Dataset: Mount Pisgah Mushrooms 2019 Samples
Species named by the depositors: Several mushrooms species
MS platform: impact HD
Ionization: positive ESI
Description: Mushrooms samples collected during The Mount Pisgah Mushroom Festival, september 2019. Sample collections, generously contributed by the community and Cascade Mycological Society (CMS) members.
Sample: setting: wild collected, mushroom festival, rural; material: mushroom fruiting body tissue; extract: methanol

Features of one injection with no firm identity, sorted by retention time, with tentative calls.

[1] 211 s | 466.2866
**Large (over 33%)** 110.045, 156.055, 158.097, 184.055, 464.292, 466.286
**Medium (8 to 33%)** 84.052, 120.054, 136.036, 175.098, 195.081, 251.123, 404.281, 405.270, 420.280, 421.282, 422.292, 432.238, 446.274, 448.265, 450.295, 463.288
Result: Losses from the precursor: CH2O2 to 420.280. By mass alone: 158.097 C11H12N+, 156.055 C9H6N3+.

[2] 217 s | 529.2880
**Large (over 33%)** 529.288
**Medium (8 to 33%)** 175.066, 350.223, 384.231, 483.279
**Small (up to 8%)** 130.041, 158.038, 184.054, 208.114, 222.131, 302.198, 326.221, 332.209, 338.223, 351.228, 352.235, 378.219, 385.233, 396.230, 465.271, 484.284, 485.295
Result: Losses from the precursor: CO2 to 485.295, CH2O2 + H2O to 465.271.

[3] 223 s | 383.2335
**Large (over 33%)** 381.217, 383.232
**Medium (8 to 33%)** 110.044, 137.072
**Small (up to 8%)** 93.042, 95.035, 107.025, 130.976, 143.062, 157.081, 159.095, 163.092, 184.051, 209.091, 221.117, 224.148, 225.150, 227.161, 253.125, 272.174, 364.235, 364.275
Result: Tentative composition C23H31N2O3+.

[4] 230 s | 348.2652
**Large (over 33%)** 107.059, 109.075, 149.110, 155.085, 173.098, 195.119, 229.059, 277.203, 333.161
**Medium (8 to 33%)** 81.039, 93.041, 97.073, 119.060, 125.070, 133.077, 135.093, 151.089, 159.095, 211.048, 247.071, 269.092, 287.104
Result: By mass alone: 155.085 C12H11+, 119.060 C7H7N2+.

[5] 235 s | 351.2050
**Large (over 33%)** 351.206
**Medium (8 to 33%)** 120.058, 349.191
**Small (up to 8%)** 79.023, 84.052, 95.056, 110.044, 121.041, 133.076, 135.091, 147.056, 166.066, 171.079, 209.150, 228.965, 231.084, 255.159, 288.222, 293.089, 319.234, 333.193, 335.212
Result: Losses from the precursor: H2O to 333.193. By mass alone: 135.091 C8H11N2+, 133.076 C8H9N2+. Formula candidates: C14H31N4O4S+, score 0.15.

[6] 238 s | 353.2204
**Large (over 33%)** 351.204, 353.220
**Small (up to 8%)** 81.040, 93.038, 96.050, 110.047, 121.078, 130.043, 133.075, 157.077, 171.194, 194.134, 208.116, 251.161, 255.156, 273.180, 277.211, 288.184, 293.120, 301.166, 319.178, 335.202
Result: Tentative composition C20H30N2NaO2+. This scan alone may not settle the call.

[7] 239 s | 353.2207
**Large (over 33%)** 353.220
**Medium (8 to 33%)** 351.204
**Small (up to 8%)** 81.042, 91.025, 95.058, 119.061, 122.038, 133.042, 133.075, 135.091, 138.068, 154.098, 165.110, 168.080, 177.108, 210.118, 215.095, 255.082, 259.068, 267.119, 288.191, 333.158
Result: Tentative composition C20H30N2NaO2+. This scan alone may not settle the call.

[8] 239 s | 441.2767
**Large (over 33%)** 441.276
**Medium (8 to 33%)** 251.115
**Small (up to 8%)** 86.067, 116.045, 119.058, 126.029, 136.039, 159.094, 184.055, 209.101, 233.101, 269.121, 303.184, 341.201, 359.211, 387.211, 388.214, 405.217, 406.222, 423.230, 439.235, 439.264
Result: No confident match or formula.
